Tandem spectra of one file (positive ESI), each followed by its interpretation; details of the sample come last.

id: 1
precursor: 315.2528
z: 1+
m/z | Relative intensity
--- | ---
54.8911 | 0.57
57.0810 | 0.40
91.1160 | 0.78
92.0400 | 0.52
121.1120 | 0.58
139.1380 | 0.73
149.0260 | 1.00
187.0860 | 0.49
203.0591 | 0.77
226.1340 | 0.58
Best ion formula, uncertain: C18H35O4+. A better scan would help confirm this. Some main peaks are unassigned, so the spectrum may be mixed. Eluted at 11.3 min.

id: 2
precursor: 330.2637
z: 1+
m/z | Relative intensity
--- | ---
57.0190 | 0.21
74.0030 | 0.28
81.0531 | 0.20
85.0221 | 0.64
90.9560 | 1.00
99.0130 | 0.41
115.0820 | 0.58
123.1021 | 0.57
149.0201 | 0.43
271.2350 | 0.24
Best ion formula, uncertain: C18H36NO4+. Some main peaks are unassigned, so the spectrum may be mixed. Eluted at 11.4 min.

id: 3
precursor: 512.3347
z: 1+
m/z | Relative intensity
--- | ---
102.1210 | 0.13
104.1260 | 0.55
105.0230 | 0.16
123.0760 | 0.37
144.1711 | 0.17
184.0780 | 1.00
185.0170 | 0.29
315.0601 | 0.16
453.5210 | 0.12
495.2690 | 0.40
Best ion formula, uncertain: C24H51NO8P+. Some main peaks are unassigned, so the spectrum may be mixed. Eluted at 11.3 min.

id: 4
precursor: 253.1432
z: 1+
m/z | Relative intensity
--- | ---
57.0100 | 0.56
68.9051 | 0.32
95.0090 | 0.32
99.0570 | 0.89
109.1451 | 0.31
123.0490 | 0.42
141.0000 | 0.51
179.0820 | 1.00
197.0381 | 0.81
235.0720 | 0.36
No formula scored well. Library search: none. Eluted at 11.3 min.

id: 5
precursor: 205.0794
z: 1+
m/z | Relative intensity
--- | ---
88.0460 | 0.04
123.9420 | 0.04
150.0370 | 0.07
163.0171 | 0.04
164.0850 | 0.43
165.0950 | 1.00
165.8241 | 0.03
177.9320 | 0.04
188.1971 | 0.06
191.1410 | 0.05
Best ion formula, uncertain: C11H13N2S+. A better scan would help confirm this. Some main peaks are unassigned, so the spectrum may be mixed. Eluted at 11.4 min.

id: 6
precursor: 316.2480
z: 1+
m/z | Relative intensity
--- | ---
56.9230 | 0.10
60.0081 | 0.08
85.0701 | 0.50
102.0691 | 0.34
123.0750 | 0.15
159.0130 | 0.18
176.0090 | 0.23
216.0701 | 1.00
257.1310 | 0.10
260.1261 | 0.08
Best ion formula, uncertain: C17H34NO4+. Some main peaks are unassigned, so the spectrum may be mixed. Eluted at 11.4 min.

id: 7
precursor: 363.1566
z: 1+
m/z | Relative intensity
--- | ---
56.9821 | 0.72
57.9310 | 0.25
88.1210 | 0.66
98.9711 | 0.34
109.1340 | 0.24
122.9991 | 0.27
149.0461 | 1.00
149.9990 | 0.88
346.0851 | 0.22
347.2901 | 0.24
Best ion formula, uncertain: C21H24NaO4+. This ion alone may not settle the call. Some main peaks are unassigned, so the spectrum may be mixed. Eluted at 11.3 min.

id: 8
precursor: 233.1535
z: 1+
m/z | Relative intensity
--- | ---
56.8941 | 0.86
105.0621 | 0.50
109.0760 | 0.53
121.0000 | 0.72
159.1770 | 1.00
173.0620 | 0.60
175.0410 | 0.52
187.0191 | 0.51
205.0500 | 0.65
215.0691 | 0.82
Best ion formula, uncertain: C15H21O2+. Some main peaks are unassigned, so the spectrum may be mixed. Eluted at 11.3 min.

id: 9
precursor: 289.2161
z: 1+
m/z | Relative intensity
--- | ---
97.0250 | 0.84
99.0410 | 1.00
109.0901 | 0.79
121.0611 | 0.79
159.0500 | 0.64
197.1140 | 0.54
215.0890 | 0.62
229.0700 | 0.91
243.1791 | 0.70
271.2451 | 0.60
No formula scored well. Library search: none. Eluted at 11.4 min.

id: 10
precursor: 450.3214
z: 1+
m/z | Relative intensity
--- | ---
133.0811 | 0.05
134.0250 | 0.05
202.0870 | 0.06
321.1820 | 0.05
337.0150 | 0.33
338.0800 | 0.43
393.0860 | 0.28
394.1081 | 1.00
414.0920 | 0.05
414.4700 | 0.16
Best ion formula, uncertain: C26H44NO5+. Eluted at 11.3 min.

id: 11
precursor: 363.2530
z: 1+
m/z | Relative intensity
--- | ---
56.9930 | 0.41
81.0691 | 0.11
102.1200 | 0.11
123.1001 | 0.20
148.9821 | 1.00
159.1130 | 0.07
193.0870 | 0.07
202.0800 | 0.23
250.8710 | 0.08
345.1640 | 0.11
Best ion formula, uncertain: C22H35O4+. Some main peaks are unassigned, so the spectrum may be mixed. Eluted at 11.4 min.

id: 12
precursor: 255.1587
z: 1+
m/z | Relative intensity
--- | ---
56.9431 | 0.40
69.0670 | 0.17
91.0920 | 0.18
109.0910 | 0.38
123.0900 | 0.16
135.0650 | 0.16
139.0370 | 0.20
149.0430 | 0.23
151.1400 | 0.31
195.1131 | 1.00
No formula scored well. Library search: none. Eluted at 11.3 min.

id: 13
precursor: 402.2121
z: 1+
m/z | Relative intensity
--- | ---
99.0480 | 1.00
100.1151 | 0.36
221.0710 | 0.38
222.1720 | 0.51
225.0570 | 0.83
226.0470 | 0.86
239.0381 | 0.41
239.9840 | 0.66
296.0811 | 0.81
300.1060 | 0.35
Best ion formula, uncertain: C19H32NO8+. Some main peaks are unassigned, so the spectrum may be mixed. Eluted at 11.4 min.

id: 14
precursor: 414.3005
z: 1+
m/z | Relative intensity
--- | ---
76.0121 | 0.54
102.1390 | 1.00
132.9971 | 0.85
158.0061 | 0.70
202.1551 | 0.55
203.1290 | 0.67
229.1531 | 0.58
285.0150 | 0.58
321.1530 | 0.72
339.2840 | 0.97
Best ion formula, uncertain: C26H40NO3+. Some main peaks are unassigned, so the spectrum may be mixed. Eluted at 11.4 min.

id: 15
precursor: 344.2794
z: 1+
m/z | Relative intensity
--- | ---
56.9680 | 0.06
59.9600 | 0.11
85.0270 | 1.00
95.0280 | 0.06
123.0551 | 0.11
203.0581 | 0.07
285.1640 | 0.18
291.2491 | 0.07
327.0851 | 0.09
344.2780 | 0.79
Best ion formula, uncertain: C19H38NO4+. Eluted at 11.4 min.

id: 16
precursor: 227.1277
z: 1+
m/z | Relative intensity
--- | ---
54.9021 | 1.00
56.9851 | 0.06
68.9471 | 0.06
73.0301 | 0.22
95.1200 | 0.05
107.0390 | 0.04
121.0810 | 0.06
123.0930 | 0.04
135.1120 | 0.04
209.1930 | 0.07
Composition C12H19O4+; not identified further. A better scan would help confirm this. Some main peaks are unassigned, so the spectrum may be mixed. Eluted at 11.3 min.

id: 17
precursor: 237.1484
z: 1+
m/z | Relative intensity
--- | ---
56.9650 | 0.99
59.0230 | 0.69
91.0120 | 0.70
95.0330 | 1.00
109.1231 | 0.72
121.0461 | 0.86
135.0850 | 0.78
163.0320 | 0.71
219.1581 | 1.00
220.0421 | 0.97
Best ion formula, uncertain: C14H21O3+. Some main peaks are unassigned, so the spectrum may be mixed. Eluted at 11.4 min.

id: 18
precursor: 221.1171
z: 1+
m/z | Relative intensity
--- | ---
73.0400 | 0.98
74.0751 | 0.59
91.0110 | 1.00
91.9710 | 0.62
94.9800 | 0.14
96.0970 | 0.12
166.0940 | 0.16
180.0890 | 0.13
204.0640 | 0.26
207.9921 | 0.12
No formula scored well. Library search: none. Eluted at 11.3 min.

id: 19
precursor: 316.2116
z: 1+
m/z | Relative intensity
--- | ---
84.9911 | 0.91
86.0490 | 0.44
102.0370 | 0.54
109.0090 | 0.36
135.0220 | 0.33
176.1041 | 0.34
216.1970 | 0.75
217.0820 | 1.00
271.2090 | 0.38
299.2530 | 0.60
Best ion formula, uncertain: C16H30NO5+. Some main peaks are unassigned, so the spectrum may be mixed. Eluted at 11.3 min.

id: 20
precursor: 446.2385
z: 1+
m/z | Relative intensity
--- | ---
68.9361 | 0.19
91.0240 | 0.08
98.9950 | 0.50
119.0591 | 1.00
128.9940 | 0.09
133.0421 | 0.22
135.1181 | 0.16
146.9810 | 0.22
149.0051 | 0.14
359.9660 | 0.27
Best ion formula, uncertain: C21H36NO9+. A better scan would help confirm this. Eluted at 11.4 min.

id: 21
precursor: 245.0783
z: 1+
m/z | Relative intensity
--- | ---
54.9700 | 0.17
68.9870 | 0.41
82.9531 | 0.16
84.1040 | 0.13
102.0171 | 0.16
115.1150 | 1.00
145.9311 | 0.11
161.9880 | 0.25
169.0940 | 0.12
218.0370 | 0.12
Composition C12H14NaO4+; not identified further. This ion alone may not settle the call. Some main peaks are unassigned, so the spectrum may be mixed. Eluted at 11.4 min.

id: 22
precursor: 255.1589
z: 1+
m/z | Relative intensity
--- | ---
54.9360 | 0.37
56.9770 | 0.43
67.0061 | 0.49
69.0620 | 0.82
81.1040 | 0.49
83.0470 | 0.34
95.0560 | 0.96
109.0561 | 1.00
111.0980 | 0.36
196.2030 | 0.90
Best ion formula, uncertain: C14H23O4+. A better scan would help confirm this. Some main peaks are unassigned, so the spectrum may be mixed. Eluted at 11.3 min.

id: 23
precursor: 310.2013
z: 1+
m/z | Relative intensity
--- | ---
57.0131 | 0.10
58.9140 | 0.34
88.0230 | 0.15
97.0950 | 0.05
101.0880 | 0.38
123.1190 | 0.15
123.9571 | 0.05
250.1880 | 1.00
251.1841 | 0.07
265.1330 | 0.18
Composition C17H28NO4+; not identified further. A better scan would help confirm this. Some main peaks are unassigned, so the spectrum may be mixed. Eluted at 11.3 min.

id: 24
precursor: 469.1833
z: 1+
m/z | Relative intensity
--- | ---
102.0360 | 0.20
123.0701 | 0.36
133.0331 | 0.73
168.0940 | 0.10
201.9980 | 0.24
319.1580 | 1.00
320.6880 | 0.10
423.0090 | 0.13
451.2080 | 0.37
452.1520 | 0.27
Best ion formula, uncertain: C24H30NaO8+. This ion alone may not settle the call. Eluted at 11.4 min.

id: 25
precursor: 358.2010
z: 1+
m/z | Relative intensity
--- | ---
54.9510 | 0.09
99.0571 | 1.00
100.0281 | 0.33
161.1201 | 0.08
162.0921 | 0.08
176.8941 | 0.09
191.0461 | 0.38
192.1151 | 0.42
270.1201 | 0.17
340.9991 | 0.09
Best ion formula, uncertain: C21H28NO4+. A better scan would help confirm this. Some main peaks are unassigned, so the spectrum may be mixed. Eluted at 11.3 min.

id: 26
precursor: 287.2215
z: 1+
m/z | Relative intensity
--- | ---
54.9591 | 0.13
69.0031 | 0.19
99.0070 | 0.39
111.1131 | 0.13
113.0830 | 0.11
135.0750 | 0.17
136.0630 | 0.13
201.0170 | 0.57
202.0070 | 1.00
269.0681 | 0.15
Best ion formula, uncertain: C16H31O4+. A better scan would help confirm this. Some main peaks are unassigned, so the spectrum may be mixed. Eluted at 11.4 min.

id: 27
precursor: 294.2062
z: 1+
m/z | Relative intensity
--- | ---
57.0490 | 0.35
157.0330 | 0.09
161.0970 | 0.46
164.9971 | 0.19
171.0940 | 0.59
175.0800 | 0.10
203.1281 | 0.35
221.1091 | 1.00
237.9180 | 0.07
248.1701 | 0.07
Best ion formula, uncertain: C17H28NO3+. Some main peaks are unassigned, so the spectrum may be mixed. Eluted at 11.4 min.

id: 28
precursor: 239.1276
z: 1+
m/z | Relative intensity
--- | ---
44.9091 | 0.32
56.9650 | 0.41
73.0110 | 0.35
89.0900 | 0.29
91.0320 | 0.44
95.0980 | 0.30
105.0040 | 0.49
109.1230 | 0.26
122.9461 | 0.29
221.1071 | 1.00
No formula scored well. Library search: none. Eluted at 11.4 min.

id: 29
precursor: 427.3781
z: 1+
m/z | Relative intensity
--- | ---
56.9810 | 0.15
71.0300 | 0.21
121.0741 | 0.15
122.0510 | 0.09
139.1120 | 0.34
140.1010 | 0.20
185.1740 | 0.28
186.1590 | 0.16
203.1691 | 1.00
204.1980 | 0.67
Best ion formula, uncertain: C26H51O4+. Some main peaks are unassigned, so the spectrum may be mixed. Eluted at 11.3 min.

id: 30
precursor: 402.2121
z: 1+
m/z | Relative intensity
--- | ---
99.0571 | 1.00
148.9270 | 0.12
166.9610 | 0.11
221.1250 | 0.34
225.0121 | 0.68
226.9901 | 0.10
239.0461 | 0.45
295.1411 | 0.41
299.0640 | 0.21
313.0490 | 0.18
Likely siloxane background ion. A better scan would help confirm this. Eluted at 11.4 min.

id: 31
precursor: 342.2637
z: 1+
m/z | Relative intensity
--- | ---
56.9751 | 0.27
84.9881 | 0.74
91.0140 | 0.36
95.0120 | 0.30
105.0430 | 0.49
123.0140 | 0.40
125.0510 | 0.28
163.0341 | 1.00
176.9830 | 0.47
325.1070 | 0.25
Composition C19H36NO4+; not identified further. A better scan would help confirm this. Some main peaks are unassigned, so the spectrum may be mixed. Eluted at 11.4 min.

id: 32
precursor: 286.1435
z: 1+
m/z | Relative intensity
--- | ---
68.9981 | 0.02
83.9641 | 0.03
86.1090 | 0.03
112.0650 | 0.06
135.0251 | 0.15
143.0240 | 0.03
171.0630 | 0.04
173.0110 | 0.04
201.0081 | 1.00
Composition C17H20NO3+; not identified further. A better scan would help confirm this. Some main peaks are unassigned, so the spectrum may be mixed. Eluted at 11.3 min.

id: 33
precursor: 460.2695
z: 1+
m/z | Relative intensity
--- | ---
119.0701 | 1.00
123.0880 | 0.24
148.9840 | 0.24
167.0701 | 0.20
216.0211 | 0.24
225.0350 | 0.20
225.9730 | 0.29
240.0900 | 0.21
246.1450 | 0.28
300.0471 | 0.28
Best ion formula, uncertain: C26H38NO6+. Eluted at 11.4 min.

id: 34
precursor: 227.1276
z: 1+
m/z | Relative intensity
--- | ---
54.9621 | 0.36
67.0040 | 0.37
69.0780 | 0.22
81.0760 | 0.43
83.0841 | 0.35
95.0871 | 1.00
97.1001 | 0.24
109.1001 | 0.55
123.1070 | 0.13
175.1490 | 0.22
Best ion formula, uncertain: C12H19O4+. Some main peaks are unassigned, so the spectrum may be mixed. Eluted at 11.4 min.

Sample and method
Sample origin: Homo sapiens
Mass spectrometer: Orbitrap Eclipse
Sample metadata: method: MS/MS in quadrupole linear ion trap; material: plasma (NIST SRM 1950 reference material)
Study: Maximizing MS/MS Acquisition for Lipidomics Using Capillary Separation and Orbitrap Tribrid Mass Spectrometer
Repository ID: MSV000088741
